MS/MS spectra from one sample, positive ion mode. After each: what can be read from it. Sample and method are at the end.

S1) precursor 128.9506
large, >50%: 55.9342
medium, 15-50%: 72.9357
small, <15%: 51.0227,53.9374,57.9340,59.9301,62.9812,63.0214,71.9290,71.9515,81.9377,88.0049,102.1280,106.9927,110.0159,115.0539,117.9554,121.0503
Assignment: Reads as inorganic or metal-containing ion. Elutes at 426 s.

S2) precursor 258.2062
large, >50%: 55.0538 [C4H7+]
medium, 15-50%: 56.0494 [C3H6N+],56.9646,57.0324 [C3H5O+],58.0643 [C3H8N+],67.0544 [C5H7+ (loss of C9H21NO3)],79.0538 [C6H7+ (loss of C8H21NO3)],81.0698 [C6H9+ (loss of C8H19NO3)]
small, <15%: 54.0320,57.0689 [C4H9+],68.0543,69.0707 [C5H9+ (loss of C9H19NO3)],77.0383 [C6H5+ (loss of C8H23NO3)],80.0550,82.0653 [C5H8N+ (loss of C9H20O3)],87.0043,91.0541 [C7H7+ (loss of C7H21NO3)],96.0448 [C5H6NO+ (loss of C9H22O2)],102.0342,102.1276 [C6H16N+ (loss of C8H12O3)],122.0976,181.0782
Assignment: Likely formula C14H27NO3 ([M+H]+, ion C14H28NO3+). Elutes at 435 s.

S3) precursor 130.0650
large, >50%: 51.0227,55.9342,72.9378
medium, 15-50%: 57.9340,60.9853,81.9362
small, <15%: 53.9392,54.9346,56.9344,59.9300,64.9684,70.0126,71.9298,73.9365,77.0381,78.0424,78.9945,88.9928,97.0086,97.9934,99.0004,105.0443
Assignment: Tentative composition C9H8N+. Some main peaks are unassigned, so the spectrum may be mixed. Elutes at 446 s.

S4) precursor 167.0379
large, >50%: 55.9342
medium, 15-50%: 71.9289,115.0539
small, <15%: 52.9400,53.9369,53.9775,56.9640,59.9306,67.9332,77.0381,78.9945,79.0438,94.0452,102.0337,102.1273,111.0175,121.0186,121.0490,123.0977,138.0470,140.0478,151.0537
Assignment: Fragments with one fitting formula: 102.0337 C7H4N+. Elutes at 451 s.

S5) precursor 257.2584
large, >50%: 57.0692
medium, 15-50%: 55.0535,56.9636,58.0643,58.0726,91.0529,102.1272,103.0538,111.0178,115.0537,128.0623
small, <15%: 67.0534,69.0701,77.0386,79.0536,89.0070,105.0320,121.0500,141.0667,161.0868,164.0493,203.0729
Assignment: The ion is C15H33N2O+. A better scan would help confirm this. Elutes at 460 s.

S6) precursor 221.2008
large, >50%: 121.0758 [C7H9N2+ (loss of C7H16)]
medium, 15-50%: 77.0377 [C6H5+ (loss of C8H20N2)],94.0652 [C6H8N+ (loss of C8H17N)],122.0811
small, <15%: 54.0337 [C3H4N+ (loss of C11H21N)],56.9648,67.0422,67.9347,68.0482,79.0534 [C6H7+ (loss of C8H18N2)],80.0505,95.0714,96.9376,104.0502 [C7H6N+ (loss of C7H19N)],105.0483,107.0601 [C6H7N2+ (loss of C8H18)],108.0235,117.0566,118.9984,119.0495,120.9517,135.0902
Assignment: Likely formula C14H24N2 ([M+H]+, ion C14H25N2+). A better scan would help confirm this. Elutes at 461 s.

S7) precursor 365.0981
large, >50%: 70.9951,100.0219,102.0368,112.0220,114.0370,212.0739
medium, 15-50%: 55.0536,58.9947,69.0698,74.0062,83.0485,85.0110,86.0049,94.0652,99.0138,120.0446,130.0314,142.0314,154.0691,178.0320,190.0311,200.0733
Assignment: Fragments with one fitting formula: 94.0652 C6H8N+, 69.0698 C5H9+, 55.0536 C4H7+. Tentative formulas, best first: C17H21N2O3S2+ (score 0.25, explains 92%). Elutes at 494 s.

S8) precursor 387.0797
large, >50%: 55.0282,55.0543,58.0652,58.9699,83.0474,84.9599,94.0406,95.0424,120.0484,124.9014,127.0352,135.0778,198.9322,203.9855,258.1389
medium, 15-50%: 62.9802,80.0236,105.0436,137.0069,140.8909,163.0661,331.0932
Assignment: Fragments with one fitting formula: 80.0236 C3H2N3+, 58.0652 C3H8N+, 55.0543 C4H7+, 55.0282 C2H3N2+. Elutes at 495 s.

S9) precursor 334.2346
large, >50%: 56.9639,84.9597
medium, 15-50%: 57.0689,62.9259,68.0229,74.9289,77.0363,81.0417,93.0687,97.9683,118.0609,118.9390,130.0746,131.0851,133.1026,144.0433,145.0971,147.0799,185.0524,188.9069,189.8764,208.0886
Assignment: Fragments with one fitting formula: 145.0971 C6H13N2O2+, 131.0851 C10H11+. Elutes at 504 s.

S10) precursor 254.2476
large, >50%: 98.0599 [C5H8NO+ (loss of C11H24)]
medium, 15-50%: 55.0537 [C4H7+ (loss of C12H25NO)],70.0653 [C4H8N+ (loss of C12H24O)],82.0652 [C5H8N+ (loss of C11H24O)],96.0807 [C6H10N+ (loss of C10H22O)],99.0672
small, <15%: 53.0381 [C4H5+],56.0501 [C3H6N+ (loss of C13H26O)],56.9639,57.0701 [C4H9+ (loss of C12H23NO)],67.0539 [C5H7+ (loss of C11H25NO)],68.0493 [C4H6N+ (loss of C12H26O)],77.0381 [C6H5+ (loss of C10H27NO)],79.0539 [C6H7+ (loss of C10H25NO)],80.0497 [C5H6N+ (loss of C11H26O)],81.0574,81.0700 [C6H9+ (loss of C10H23NO)],84.0441 [C4H6NO+ (loss of C12H26)],91.0533 [C7H7+ (loss of C9H25NO)],94.0645 [C6H8N+ (loss of C10H24O)],108.0802 [C7H10N+ (loss of C9H22O)],109.0878
Assignment: Likely formula C16H31NO ([M+H]+, ion C16H32NO+). Elutes at 506 s.

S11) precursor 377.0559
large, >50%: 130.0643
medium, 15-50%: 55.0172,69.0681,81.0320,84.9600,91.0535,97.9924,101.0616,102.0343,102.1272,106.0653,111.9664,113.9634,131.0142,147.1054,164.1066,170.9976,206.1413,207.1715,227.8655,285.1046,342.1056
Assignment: Tentative composition C18H12F3N2O2S+. A better scan would help confirm this. Some main peaks are unassigned, so the spectrum may be mixed. Elutes at 518 s.

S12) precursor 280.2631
large, >50%: 55.0540 [C4H7+],98.0598 [C5H8NO+ (loss of C13H26)],99.0675
medium, 15-50%: 67.0539 [C5H7+],82.0650 [C5H8N+ (loss of C13H26O)],94.0647 [C6H8N+ (loss of C12H26O)],96.0807 [C6H10N+ (loss of C12H24O)],108.0806 [C7H10N+ (loss of C11H24O)]
small, <15%: 53.0376 [C4H5+],56.0492 [C3H6N+],56.0567,68.0490 [C4H6N+],69.0701 [C5H9+],70.0651 [C4H8N+],79.0538 [C6H7+],80.0499 [C5H6N+],81.0573,81.0696 [C6H9+ (loss of C12H25NO)],84.0434 [C4H6NO+ (loss of C14H28)],109.0883,110.0960 [C7H12N+ (loss of C11H22O)],122.0958 [C8H12N+ (loss of C10H22O)]
Assignment: Likely formula C18H33NO ([M+H]+, ion C18H34NO+). Elutes at 534 s.

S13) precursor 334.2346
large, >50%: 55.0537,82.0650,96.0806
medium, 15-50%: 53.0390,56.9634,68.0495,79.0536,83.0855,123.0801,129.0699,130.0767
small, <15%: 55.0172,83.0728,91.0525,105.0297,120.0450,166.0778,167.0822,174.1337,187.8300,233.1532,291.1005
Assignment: Fragments with one fitting formula: 129.0699 C10H9+, 123.0801 C8H11O+, 96.0806 C6H10N+, 83.0855 C6H11+, 82.0650 C5H8N+, 79.0536 C6H7+, 68.0495 C4H6N+, 55.0537 C4H7+, 55.0172 C3H3O+, 53.0390 C4H5+. Elutes at 578 s.

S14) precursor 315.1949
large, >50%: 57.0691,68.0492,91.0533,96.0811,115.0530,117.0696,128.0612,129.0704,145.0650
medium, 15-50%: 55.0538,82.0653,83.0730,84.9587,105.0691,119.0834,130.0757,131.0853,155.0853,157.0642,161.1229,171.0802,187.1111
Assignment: Fragments with one fitting formula: 155.0853 C12H11+, 131.0853 C10H11+, 129.0704 C10H9+, 117.0696 C9H9+, 105.0691 C8H9+, 96.0811 C6H10N+, 82.0653 C5H8N+, 68.0492 C4H6N+, 57.0691 C4H9+, 55.0538 C4H7+. Elutes at 649 s.

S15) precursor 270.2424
large, >50%: 55.0538 [C4H7+],60.0441 [C2H6NO+]
medium, 15-50%: 57.0698 [C4H9+],67.0541 [C5H7+]
small, <15%: 53.0388 [C4H5+],56.0565,57.0332 [C3H5O+],61.0468,68.0581,69.0706 [C5H9+],79.0535 [C6H7+ (loss of C10H25NO2)],80.0595,81.0698 [C6H9+ (loss of C10H23NO2)],84.9597,91.0540 [C7H7+ (loss of C9H25NO2)],95.0852,121.0493,121.0654,178.0753
Assignment: Likely formula C16H31NO2 ([M+H]+, ion C16H32NO2+). Elutes at 691 s.

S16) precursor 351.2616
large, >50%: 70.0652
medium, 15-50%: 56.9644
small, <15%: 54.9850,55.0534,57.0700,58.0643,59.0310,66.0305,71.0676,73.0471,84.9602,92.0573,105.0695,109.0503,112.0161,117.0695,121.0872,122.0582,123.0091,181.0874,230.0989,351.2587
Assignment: Fragments with one fitting formula: 70.0652 C4H8N+, 57.0700 C4H9+, 55.0534 C4H7+. Elutes at 697 s.

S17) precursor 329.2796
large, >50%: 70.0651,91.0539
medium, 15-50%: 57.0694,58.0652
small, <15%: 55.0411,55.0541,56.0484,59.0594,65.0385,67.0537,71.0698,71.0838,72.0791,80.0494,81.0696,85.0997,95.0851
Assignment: Tentative formulas, best first: C18H37N2O3+ (score 0.64, explains 78%). Top candidate: [M+H]+ of C18H36N2O3. If C18H37N2O3+: assigned ions: 91.0539 C7H7+, 70.0651 C4H8N+, 65.0385 C5H5+, 59.0594 C2H7N2+, 58.0652 C3H8N+, 57.0694 C4H9+, 55.0541 C4H7+. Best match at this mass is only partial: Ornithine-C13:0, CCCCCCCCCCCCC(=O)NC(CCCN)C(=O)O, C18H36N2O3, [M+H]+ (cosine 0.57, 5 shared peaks). Elutes at 698 s.

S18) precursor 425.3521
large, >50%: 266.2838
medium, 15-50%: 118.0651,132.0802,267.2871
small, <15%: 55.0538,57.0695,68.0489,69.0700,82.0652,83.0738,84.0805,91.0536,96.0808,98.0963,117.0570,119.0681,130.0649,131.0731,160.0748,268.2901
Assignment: Tentative formulas, best first: C28H45N2O+ (score 0.51, explains 80%). Top candidate: [M+H]+ of C28H44N2O. If C28H45N2O+: main product ions: 266.2838 C18H36N+, 160.0748 C10H10NO+, 132.0802 C9H10N+, 130.0649 C9H8N+, 118.0651 C8H8N+, 84.0805 C5H10N+, 82.0652 C5H8N+, 69.0700 C5H9+, 57.0695 C4H9+, 55.0538 C4H7+. Elutes at 710 s.

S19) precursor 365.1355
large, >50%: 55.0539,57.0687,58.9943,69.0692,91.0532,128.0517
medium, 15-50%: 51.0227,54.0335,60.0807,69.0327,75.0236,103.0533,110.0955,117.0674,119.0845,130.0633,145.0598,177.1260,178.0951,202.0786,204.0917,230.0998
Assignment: Tentative composition C20H22NaO5+. A better scan would help confirm this. Elutes at 723 s.

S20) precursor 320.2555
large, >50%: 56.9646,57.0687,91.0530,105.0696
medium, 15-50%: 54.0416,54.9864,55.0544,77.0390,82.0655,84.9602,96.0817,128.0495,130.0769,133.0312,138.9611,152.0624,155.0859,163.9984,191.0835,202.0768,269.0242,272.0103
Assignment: Fragments with one fitting formula: 105.0696 C8H9+, 82.0655 C5H8N+, 77.0390 C6H5+, 55.0544 C4H7+. Elutes at 735 s.

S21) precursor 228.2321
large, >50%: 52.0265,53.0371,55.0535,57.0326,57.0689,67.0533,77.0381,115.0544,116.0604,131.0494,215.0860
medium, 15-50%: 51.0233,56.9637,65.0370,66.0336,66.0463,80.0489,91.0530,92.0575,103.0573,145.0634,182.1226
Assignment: Tentative composition C14H30NO+. Elutes at 741 s.

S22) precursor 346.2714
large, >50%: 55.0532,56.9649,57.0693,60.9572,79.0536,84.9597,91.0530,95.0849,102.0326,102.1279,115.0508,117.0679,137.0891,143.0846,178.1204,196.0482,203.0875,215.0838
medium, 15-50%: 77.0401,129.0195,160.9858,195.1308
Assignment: The ion is C20H37NNaO2+. Another ion of the same compound would help confirm this. Elutes at 771 s.

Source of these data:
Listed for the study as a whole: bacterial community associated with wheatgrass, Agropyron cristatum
Instrument: Agilent iFunnel 6550 Q-ToF LC/MS System
Study design: Time-course study of the metabolic stability of control and wheatgrass-associated mixed microbial cultures.
Material: mixed microbial culture
Project: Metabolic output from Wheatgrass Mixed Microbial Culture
Tags: stability, MMC
